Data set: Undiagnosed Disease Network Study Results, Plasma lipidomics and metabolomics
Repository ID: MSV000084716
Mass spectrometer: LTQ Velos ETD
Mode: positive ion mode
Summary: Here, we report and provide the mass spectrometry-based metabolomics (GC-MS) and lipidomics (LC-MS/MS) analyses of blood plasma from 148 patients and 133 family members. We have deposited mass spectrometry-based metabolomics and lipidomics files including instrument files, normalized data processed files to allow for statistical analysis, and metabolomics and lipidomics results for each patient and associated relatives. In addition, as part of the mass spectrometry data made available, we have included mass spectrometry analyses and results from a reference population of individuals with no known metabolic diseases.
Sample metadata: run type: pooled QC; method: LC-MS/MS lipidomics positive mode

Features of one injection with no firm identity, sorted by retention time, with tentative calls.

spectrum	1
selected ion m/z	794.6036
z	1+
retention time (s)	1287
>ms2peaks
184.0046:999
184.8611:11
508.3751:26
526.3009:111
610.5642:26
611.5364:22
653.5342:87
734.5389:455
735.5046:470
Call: Ion formula C46H85NO7P+; adduct and structure open. This scan alone may not settle the call.

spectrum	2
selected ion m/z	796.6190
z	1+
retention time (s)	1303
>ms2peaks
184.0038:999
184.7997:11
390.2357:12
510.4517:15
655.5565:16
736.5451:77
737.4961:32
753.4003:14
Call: A weak lead: PC 38:2, C46H88NO8P, [M+H-H2O]+. (p = 0.51)

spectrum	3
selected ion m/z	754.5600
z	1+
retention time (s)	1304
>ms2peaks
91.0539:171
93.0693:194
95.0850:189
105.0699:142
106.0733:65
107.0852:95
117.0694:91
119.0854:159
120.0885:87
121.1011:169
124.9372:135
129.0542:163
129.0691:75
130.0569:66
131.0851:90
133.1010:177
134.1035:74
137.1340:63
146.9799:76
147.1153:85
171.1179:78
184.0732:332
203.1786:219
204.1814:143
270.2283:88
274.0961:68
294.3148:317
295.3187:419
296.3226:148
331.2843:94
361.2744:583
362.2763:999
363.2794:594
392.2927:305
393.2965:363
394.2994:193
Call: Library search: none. No confident formula. Small ions: 133.1010 C10H13+, 131.0851 C10H11+, 129.0691 C10H9+, 121.1011 C9H13+, 119.0854 C9H11+, 117.0694 C9H9+, 107.0852 C8H11+, 105.0699 C8H9+, 95.0850 C7H11+, 93.0693 C7H9+, 91.0539 C7H7+.

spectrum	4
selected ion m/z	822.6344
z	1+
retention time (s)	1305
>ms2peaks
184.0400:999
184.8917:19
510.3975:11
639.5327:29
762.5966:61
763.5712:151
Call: Likely formula C48H88NO7P ([M+H]+, ion C48H89NO7P+). This scan alone may not settle the call. (p = 0.75).
Fragment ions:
- 184.0400 = C11H6NO2+

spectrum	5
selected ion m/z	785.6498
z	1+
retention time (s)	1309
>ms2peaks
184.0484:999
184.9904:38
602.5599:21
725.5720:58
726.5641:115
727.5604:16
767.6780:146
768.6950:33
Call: Best ion formula, uncertain: C45H90N2O6P+.

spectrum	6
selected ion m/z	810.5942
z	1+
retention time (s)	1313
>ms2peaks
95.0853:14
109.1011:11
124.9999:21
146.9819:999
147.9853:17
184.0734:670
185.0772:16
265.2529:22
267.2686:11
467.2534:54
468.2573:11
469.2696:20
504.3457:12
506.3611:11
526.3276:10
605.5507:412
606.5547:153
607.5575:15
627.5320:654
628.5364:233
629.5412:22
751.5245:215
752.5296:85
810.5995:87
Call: Best ion formula, uncertain: C44H86NNaO8P+. This scan alone may not settle the call. (p = 0.88).
Fragment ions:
- 810.5995 = C44H86NNaO8P+ (precursor)
- 751.5245 = C41H77NaO8P+ (C3H9N lost)
- 467.2534 = C23H41NaO6P+
- 146.9819 = C2H5NaO4P+

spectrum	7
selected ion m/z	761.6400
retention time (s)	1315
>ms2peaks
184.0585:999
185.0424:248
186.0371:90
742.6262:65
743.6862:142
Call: Best ion formula, uncertain: C43H88N2O6P+. What was isolated is the M+2 isotope of that ion.

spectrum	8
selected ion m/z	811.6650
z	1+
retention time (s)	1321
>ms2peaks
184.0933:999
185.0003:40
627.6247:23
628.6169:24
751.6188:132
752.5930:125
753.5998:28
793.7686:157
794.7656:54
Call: Best ion formula, uncertain: C47H92N2O6P+. This scan alone may not settle the call.

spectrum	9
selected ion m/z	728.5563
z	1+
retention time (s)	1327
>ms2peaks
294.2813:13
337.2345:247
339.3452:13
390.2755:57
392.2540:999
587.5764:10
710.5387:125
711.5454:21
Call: Best ion formula, uncertain: C41H79NO7P+. This scan alone may not settle the call. (p = 0.77).
Fragment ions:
- 392.2540 = C19H39NO5P+
- 390.2755 = C20H41NO4P+

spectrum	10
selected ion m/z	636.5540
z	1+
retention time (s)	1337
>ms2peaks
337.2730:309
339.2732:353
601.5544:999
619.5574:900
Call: Ion formula C39H74NO5+; adduct and structure open. This scan alone may not settle the call. Some main peaks are unassigned, so the spectrum may be mixed.

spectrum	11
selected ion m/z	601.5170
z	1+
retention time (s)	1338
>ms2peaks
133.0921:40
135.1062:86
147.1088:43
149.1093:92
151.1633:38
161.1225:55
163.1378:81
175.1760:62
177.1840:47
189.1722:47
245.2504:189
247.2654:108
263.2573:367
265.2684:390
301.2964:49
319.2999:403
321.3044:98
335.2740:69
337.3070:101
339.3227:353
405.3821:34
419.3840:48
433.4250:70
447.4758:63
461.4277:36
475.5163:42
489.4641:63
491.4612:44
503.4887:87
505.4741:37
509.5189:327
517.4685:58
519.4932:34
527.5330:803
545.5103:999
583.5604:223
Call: Best ion formula, uncertain: C39H69O4+. Some main peaks are unassigned, so the spectrum may be mixed.

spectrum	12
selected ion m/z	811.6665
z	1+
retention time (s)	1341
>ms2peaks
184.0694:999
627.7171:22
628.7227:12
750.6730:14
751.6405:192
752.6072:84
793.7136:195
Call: Ion formula C47H92N2O6P+; adduct and structure open.

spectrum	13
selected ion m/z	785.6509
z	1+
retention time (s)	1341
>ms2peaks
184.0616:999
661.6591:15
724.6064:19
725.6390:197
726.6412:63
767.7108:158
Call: Likely the lipid SM 40:2;O2 (C45H89N2O6P, [M+H]+). (p = 0.85)

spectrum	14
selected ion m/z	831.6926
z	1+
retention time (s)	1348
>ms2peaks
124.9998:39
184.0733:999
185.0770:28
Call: Likely formula C47H95N2O7P ([M+H]+, ion C47H96N2O7P+). (p = 0.85).
Fragment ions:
- 184.0733 = C5H15NO4P+

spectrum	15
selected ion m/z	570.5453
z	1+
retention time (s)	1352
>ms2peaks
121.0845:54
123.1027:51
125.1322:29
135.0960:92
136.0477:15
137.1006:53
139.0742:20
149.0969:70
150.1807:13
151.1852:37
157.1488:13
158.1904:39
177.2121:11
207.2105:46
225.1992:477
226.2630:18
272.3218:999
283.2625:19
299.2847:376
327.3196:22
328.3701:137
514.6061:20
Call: Best ion formula, uncertain: C35H72NO4+. This scan alone may not settle the call.

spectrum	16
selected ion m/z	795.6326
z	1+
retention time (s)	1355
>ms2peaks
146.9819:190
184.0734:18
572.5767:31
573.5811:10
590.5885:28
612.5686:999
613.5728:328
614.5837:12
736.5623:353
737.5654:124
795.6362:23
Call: Likely formula C44H89N2O6P ([M+Na]+, ion C44H89N2NaO6P+). Likely class: Sphingolipids. (p = 0.78).
Fragment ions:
- 795.6362 = C44H89N2NaO6P+ (precursor)
- 736.5623 = C41H80NNaO6P+ (C3H9N lost)
- 146.9819 = C2H5NaO4P+
